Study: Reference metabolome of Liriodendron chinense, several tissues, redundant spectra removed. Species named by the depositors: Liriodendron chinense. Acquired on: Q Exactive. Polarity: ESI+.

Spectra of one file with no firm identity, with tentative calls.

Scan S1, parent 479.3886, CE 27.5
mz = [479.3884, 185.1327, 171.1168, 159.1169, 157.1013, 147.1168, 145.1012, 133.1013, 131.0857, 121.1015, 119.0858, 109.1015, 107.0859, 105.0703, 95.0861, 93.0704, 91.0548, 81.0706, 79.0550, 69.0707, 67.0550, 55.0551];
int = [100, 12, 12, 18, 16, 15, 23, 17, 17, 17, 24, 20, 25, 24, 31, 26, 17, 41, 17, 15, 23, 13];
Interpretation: Ion formula probably C33H51O2+.
Peak assignments: 55.0551 = C4H7+; 67.0550 = C5H7+; 69.0707 = C5H9+; 79.0550 = C6H7+; 81.0706 = C6H9+; 91.0548 = C7H7+; 93.0704 = C7H9+; 95.0861 = C7H11+; 105.0703 = C8H9+; 107.0859 = C8H11+; 109.1015 = C8H13+; 119.0858 = C9H11+; 121.1015 = C9H13+; 131.0857 = C10H11+; 133.1013 = C10H13+; 145.1012 = C11H13+; 147.1168 = C11H15+; 157.1013 = C12H13+; 159.1169 = C12H15+; 171.1168 = C13H15+; 185.1327 = C14H17+; 479.3884 = C33H51O2+ precursor

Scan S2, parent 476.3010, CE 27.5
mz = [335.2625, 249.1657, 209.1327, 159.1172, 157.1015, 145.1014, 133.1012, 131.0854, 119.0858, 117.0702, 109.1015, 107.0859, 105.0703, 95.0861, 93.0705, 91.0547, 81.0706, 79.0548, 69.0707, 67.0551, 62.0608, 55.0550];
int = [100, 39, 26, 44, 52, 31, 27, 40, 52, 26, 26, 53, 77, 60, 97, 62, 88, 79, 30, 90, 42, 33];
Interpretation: The ion is C27H42NO6+.
Peak assignments: 55.0550 = C4H7+; 67.0551 = C5H7+; 69.0707 = C5H9+; 79.0548 = C6H7+; 81.0706 = C6H9+; 91.0547 = C7H7+; 93.0705 = C7H9+; 95.0861 = C7H11+; 105.0703 = C8H9+; 107.0859 = C8H11+; 109.1015 = C8H13+; 117.0702 = C9H9+; 119.0858 = C9H11+; 131.0854 = C10H11+; 133.1012 = C10H13+; 145.1014 = C11H13+; 157.1015 = C12H13+; 159.1172 = C12H15+; 209.1327 = C16H17+

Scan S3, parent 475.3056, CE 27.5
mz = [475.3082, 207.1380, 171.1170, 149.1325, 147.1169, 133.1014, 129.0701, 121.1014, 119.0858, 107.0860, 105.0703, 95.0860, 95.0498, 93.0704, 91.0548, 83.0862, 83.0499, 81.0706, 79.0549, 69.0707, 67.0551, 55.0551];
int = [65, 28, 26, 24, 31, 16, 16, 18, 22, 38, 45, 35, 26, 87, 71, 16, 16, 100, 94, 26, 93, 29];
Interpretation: Ion formula probably C28H43O6+.
Peak assignments: 55.0551 = C4H7+; 67.0551 = C5H7+; 69.0707 = C5H9+; 79.0549 = C6H7+; 81.0706 = C6H9+; 83.0499 = C5H7O+; 83.0862 = C6H11+; 91.0548 = C7H7+; 93.0704 = C7H9+; 95.0498 = C6H7O+; 95.0860 = C7H11+; 105.0703 = C8H9+; 107.0860 = C8H11+; 119.0858 = C9H11+; 121.1014 = C9H13+; 129.0701 = C10H9+; 133.1014 = C10H13+; 147.1169 = C11H15+; 149.1325 = C11H17+; 171.1170 = C13H15+; 207.1380 = C13H19O2+; 475.3082 = C28H43O6+ precursor

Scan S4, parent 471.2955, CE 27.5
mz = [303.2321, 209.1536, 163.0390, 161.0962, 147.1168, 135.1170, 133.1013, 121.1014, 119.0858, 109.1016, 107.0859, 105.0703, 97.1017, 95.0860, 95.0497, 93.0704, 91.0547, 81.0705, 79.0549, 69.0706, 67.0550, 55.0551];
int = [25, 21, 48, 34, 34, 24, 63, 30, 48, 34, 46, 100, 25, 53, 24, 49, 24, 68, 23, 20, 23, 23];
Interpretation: Ion C25H43O8+, likely [M+H]+ of C25H42O8; structure open.
Peak assignments: 55.0551 = C4H7+; 67.0550 = C5H7+; 69.0706 = C5H9+; 79.0549 = C6H7+; 81.0705 = C6H9+; 91.0547 = C7H7+; 93.0704 = C7H9+; 95.0497 = C6H7O+; 95.0860 = C7H11+; 97.1017 = C7H13+; 105.0703 = C8H9+; 107.0859 = C8H11+; 109.1016 = C8H13+; 119.0858 = C9H11+; 121.1014 = C9H13+; 133.1013 = C10H13+; 135.1170 = C10H15+; 147.1168 = C11H15+; 161.0962 = C11H13O+; 163.0390 = C9H7O3+; 209.1536 = C13H21O2+; 303.2321 = C20H31O2+

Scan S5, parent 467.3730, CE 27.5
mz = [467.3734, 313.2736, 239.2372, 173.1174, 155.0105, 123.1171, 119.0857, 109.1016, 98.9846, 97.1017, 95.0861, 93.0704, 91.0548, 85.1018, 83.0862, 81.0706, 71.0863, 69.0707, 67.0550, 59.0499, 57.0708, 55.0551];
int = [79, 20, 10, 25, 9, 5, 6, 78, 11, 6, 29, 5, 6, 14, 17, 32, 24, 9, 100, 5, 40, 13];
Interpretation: Ion formula probably C28H51O5+.
Peak assignments: 55.0551 = C4H7+; 57.0708 = C4H9+; 59.0499 = C3H7O+; 67.0550 = C5H7+; 69.0707 = C5H9+; 71.0863 = C5H11+; 81.0706 = C6H9+; 83.0862 = C6H11+; 85.1018 = C6H13+; 91.0548 = C7H7+; 93.0704 = C7H9+; 95.0861 = C7H11+; 97.1017 = C7H13+; 109.1016 = C8H13+; 119.0857 = C9H11+; 123.1171 = C9H15+; 173.1174 = C9H17O3+; 239.2372 = C16H31O+; 313.2736 = C19H37O3+; 467.3734 = C28H51O5+ precursor

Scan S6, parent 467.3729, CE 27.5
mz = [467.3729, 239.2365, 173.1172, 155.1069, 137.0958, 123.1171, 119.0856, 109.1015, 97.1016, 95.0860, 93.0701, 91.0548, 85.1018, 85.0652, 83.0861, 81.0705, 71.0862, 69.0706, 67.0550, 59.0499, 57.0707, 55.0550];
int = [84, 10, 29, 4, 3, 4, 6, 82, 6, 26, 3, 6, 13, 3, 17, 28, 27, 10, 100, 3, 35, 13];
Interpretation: Ion formula probably C28H51O5+.
Peak assignments: 55.0550 = C4H7+; 57.0707 = C4H9+; 67.0550 = C5H7+; 69.0706 = C5H9+; 71.0862 = C5H11+; 81.0705 = C6H9+; 83.0861 = C6H11+; 85.1018 = C6H13+; 91.0548 = C7H7+; 95.0860 = C7H11+; 97.1016 = C7H13+; 109.1015 = C8H13+; 119.0856 = C9H11+; 123.1171 = C9H15+; 155.1069 = C9H15O2+; 173.1172 = C9H17O3+; 239.2365 = C16H31O+; 467.3729 = C28H51O5+ precursor

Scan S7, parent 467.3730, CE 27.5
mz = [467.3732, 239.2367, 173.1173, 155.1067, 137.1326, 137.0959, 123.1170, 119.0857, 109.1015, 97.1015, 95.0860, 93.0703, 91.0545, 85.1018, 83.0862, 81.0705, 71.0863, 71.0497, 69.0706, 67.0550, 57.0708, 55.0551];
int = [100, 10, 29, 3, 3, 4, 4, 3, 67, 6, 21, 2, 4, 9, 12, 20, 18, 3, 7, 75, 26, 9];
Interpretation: Ion formula probably C28H51O5+.
Peak assignments: 55.0551 = C4H7+; 57.0708 = C4H9+; 67.0550 = C5H7+; 69.0706 = C5H9+; 71.0497 = C4H7O+; 71.0863 = C5H11+; 81.0705 = C6H9+; 83.0862 = C6H11+; 85.1018 = C6H13+; 91.0545 = C7H7+; 95.0860 = C7H11+; 97.1015 = C7H13+; 109.1015 = C8H13+; 119.0857 = C9H11+; 123.1170 = C9H15+; 137.0959 = C9H13O+; 137.1326 = C10H17+; 155.1067 = C9H15O2+; 173.1173 = C9H17O3+; 239.2367 = C16H31O+; 467.3732 = C28H51O5+ precursor

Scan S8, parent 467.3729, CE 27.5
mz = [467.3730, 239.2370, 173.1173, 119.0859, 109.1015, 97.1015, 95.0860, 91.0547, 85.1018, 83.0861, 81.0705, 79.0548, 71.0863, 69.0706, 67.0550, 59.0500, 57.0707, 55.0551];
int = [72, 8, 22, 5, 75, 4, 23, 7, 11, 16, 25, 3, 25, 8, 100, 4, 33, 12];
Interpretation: Ion formula probably C28H51O5+.
Peak assignments: 55.0551 = C4H7+; 57.0707 = C4H9+; 59.0500 = C3H7O+; 67.0550 = C5H7+; 69.0706 = C5H9+; 71.0863 = C5H11+; 81.0705 = C6H9+; 83.0861 = C6H11+; 85.1018 = C6H13+; 91.0547 = C7H7+; 95.0860 = C7H11+; 109.1015 = C8H13+; 119.0859 = C9H11+; 173.1173 = C9H17O3+; 239.2370 = C16H31O+; 467.3730 = C28H51O5+ precursor

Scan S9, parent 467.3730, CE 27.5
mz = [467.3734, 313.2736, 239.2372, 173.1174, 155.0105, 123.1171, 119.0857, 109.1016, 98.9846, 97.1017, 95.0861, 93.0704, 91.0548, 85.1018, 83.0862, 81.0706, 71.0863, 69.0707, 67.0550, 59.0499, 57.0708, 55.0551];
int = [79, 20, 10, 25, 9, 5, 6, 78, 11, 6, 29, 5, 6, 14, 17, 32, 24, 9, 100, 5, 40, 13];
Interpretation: Ion formula probably C28H51O5+.
Peak assignments: 55.0551 = C4H7+; 57.0708 = C4H9+; 59.0499 = C3H7O+; 67.0550 = C5H7+; 69.0707 = C5H9+; 71.0863 = C5H11+; 81.0706 = C6H9+; 83.0862 = C6H11+; 85.1018 = C6H13+; 91.0548 = C7H7+; 93.0704 = C7H9+; 95.0861 = C7H11+; 97.1017 = C7H13+; 109.1016 = C8H13+; 119.0857 = C9H11+; 123.1171 = C9H15+; 173.1174 = C9H17O3+; 239.2372 = C16H31O+; 313.2736 = C19H37O3+; 467.3734 = C28H51O5+ precursor

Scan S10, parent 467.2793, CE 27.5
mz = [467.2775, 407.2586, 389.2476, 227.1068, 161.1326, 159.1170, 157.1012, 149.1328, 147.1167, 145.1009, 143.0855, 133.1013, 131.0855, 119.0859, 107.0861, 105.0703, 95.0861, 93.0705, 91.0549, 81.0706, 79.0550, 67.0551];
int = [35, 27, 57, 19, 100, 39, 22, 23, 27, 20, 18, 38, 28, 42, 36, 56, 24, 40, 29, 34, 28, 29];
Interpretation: Ion formula probably C29H39O5+.
Peak assignments: 67.0551 = C5H7+; 79.0550 = C6H7+; 81.0706 = C6H9+; 91.0549 = C7H7+; 93.0705 = C7H9+; 95.0861 = C7H11+; 105.0703 = C8H9+; 107.0861 = C8H11+; 119.0859 = C9H11+; 131.0855 = C10H11+; 133.1013 = C10H13+; 143.0855 = C11H11+; 145.1009 = C11H13+; 147.1167 = C11H15+; 149.1328 = C11H17+; 157.1012 = C12H13+; 159.1170 = C12H15+; 161.1326 = C12H17+; 227.1068 = C15H15O2+; 389.2476 = C27H33O2+ loss of C2H6O3; 407.2586 = C27H35O3+ loss of C2H4O2; 467.2775 = C29H39O5+ precursor

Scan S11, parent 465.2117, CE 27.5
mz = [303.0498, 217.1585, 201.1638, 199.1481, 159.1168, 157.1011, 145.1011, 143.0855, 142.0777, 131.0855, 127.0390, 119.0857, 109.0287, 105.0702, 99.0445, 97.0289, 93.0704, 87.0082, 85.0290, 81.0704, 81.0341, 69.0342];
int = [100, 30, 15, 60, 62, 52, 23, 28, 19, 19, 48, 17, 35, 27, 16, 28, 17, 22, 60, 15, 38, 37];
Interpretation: The ion is C24H33O9+. Likely class: Prenol lipids.
Peak assignments: 69.0342 = C4H5O+; 81.0341 = C5H5O+; 81.0704 = C6H9+; 85.0290 = C4H5O2+; 87.0082 = C3H3O3+; 93.0704 = C7H9+; 97.0289 = C5H5O2+; 99.0445 = C5H7O2+; 105.0702 = C8H9+; 109.0287 = C6H5O2+; 119.0857 = C9H11+; 127.0390 = C6H7O3+; 131.0855 = C10H11+; 142.0777 = C11H10+•; 143.0855 = C11H11+; 145.1011 = C11H13+; 157.1011 = C12H13+; 159.1168 = C12H15+; 199.1481 = C15H19+; 201.1638 = C15H21+; 217.1585 = C15H21O+

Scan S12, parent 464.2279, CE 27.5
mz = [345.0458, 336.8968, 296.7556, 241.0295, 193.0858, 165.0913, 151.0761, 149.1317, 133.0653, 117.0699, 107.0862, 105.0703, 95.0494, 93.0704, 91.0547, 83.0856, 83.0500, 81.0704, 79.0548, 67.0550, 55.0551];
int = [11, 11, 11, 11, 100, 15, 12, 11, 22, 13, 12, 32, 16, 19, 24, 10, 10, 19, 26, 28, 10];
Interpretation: Ion C24H34NO8+, likely [M+NH4]+ of C24H30O8; structure open.
Peak assignments: 55.0551 = C4H7+; 67.0550 = C5H7+; 79.0548 = C6H7+; 81.0704 = C6H9+; 83.0500 = C5H7O+; 83.0856 = C6H11+; 91.0547 = C7H7+; 93.0704 = C7H9+; 95.0494 = C6H7O+; 105.0703 = C8H9+; 107.0862 = C8H11+; 117.0699 = C9H9+; 133.0653 = C9H9O+; 149.1317 = C11H17+; 151.0761 = C9H11O2+; 165.0913 = C10H13O2+; 193.0858 = C11H13O3+

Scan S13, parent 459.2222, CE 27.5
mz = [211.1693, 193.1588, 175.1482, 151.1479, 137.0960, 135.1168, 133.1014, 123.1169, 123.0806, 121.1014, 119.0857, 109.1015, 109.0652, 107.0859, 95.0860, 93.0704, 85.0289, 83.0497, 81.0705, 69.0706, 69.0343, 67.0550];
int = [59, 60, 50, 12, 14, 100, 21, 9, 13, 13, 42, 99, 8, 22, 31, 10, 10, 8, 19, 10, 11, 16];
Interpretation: Tentatively CC1=CC(=O)CC(C)(C)C1CCC(C)OC1OC(COC(=O)CC(=O)O)C(O)C(O)C1O or a related isomer (C22H34O10, [M+H]+). Likely class: Fatty Acyls.
Structure candidates for C22H34O10 [M+H]+, most likely first: CC1=CC(=O)CC(C)(C)C1CCC(C)OC1OC(COC(=O)CC(=O)O)C(O)C(O)C1O: 0.68; not listed: 0.32
Peak assignments: 67.0550 = C5H7+; 69.0343 = C4H5O+; 69.0706 = C5H9+; 81.0705 = C6H9+; 83.0497 = C5H7O+; 85.0289 = C4H5O2+; 93.0704 = C7H9+; 95.0860 = C7H11+; 107.0859 = C8H11+; 109.0652 = C7H9O+; 109.1015 = C8H13+; 119.0857 = C9H11+; 121.1014 = C9H13+; 123.0806 = C8H11O+; 123.1169 = C9H15+; 133.1014 = C10H13+; 135.1168 = C10H15+; 137.0960 = C9H13O+; 151.1479 = C11H19+; 175.1482 = C13H19+; 193.1588 = C13H21O+; 211.1693 = C13H23O2+

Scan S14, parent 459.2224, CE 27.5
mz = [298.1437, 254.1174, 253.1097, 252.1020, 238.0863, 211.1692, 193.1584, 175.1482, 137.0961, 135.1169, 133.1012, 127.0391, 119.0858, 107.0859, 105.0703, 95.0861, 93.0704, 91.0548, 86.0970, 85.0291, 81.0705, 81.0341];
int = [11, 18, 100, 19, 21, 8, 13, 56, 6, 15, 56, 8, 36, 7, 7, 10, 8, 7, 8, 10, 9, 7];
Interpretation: Ion C22H35O10+, likely [M+H]+ of C22H34O10; structure open.
Peak assignments: 81.0341 = C5H5O+; 81.0705 = C6H9+; 85.0291 = C4H5O2+; 91.0548 = C7H7+; 93.0704 = C7H9+; 95.0861 = C7H11+; 105.0703 = C8H9+; 107.0859 = C8H11+; 119.0858 = C9H11+; 127.0391 = C6H7O3+; 133.1012 = C10H13+; 135.1169 = C10H15+; 137.0961 = C9H13O+; 175.1482 = C13H19+; 193.1584 = C13H21O+; 211.1692 = C13H23O2+

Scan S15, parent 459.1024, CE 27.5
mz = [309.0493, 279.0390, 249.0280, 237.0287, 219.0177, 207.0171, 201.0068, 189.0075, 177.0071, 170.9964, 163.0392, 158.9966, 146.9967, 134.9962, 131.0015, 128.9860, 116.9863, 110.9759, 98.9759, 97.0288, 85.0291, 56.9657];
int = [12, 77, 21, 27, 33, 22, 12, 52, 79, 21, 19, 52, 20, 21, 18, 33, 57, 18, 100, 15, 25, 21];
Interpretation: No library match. Formula: undetermined. Neutral losses: C6H12O6 to 279.0390, C12H20O10 to 134.9962. By mass alone: 97.0288 C5H5O2+.

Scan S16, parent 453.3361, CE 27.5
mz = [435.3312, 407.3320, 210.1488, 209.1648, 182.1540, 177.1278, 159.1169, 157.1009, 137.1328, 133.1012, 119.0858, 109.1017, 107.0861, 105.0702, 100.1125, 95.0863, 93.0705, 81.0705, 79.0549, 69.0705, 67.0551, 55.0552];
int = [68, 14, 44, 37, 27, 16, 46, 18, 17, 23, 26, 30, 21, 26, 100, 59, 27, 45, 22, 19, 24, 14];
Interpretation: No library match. Formula: undetermined. Neutral losses: CH2O2 to 407.3320. By mass alone: 159.1169 C12H15+, 157.1009 C12H13+, 137.1328 C10H17+, 133.1012 C10H13+, 119.0858 C9H11+, 109.1017 C8H13+, 107.0861 C8H11+, 105.0702 C8H9+, 100.1125 C6H14N+.

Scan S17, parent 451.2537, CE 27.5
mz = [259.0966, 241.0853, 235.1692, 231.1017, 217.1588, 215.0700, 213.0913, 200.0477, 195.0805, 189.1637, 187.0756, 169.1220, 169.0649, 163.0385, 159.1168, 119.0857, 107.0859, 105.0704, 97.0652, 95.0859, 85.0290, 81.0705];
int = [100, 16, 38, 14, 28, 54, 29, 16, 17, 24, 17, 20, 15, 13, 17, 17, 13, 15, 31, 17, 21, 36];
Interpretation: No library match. Formula: undetermined. By mass alone: 169.1220 C10H17O2+, 159.1168 C12H15+, 119.0857 C9H11+, 107.0859 C8H11+, 105.0704 C8H9+, 97.0652 C6H9O+, 95.0859 C7H11+.

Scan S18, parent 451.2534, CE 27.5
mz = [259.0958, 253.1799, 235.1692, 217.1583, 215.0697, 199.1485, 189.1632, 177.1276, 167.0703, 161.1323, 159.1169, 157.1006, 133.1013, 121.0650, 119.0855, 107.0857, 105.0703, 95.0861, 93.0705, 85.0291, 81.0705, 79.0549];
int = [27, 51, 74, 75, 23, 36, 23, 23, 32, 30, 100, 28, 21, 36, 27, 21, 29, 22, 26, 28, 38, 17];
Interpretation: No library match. Formula: undetermined. By mass alone: 161.1323 C12H17+, 159.1169 C12H15+, 133.1013 C10H13+, 121.0650 C8H9O+, 119.0855 C9H11+, 107.0857 C8H11+, 105.0703 C8H9+, 95.0861 C7H11+.

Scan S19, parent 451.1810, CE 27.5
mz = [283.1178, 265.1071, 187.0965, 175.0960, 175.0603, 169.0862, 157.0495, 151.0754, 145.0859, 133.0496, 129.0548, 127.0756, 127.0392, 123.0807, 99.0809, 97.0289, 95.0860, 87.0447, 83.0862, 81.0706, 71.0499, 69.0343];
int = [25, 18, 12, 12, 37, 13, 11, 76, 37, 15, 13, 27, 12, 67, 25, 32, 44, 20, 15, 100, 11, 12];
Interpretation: Ion formula probably C19H31O12+.
Peak assignments: 69.0343 = C4H5O+; 71.0499 = C4H7O+; 81.0706 = C6H9+; 83.0862 = C6H11+; 87.0447 = C4H7O2+; 95.0860 = C7H11+; 97.0289 = C5H5O2+; 99.0809 = C6H11O+; 123.0807 = C8H11O+; 127.0392 = C6H7O3+; 127.0756 = C7H11O2+; 129.0548 = C6H9O3+; 133.0496 = C5H9O4+; 145.0859 = C7H13O3+; 151.0754 = C9H11O2+; 157.0495 = C7H9O4+; 169.0862 = C9H13O3+; 175.0603 = C7H11O5+; 175.0960 = C8H15O4+; 187.0965 = C9H15O4+; 283.1178 = C14H19O6+

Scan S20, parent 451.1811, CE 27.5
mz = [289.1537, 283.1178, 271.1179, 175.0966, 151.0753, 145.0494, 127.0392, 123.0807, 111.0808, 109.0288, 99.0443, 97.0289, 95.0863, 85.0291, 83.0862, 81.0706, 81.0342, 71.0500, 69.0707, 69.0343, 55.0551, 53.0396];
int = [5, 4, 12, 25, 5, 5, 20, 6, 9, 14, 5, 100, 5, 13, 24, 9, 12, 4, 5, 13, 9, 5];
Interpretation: Ion formula probably C19H31O12+.
Peak assignments: 53.0396 = C4H5+; 55.0551 = C4H7+; 69.0343 = C4H5O+; 69.0707 = C5H9+; 81.0342 = C5H5O+; 81.0706 = C6H9+; 83.0862 = C6H11+; 85.0291 = C4H5O2+; 95.0863 = C7H11+; 97.0289 = C5H5O2+; 99.0443 = C5H7O2+; 109.0288 = C6H5O2+; 111.0808 = C7H11O+; 123.0807 = C8H11O+; 127.0392 = C6H7O3+; 145.0494 = C6H9O4+; 151.0753 = C9H11O2+; 175.0966 = C8H15O4+; 271.1179 = C13H19O6+

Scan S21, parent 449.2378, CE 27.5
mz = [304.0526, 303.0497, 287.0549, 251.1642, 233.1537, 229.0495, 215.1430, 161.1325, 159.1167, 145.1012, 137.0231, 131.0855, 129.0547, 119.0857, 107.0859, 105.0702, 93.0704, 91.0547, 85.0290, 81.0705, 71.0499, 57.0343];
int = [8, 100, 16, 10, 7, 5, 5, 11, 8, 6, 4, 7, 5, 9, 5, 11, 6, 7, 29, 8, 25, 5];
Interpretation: Ion formula probably C21H37O10+. Some main peaks are unassigned, so the spectrum may be mixed.

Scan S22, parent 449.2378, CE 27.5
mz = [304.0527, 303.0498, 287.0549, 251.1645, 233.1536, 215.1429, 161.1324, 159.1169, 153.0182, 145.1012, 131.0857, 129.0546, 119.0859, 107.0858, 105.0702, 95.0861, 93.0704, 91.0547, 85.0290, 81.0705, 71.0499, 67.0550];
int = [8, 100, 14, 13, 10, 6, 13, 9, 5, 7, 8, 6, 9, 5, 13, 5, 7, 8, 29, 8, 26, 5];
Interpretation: Ion formula probably C21H37O10+. Some main peaks are unassigned, so the spectrum may be mixed.
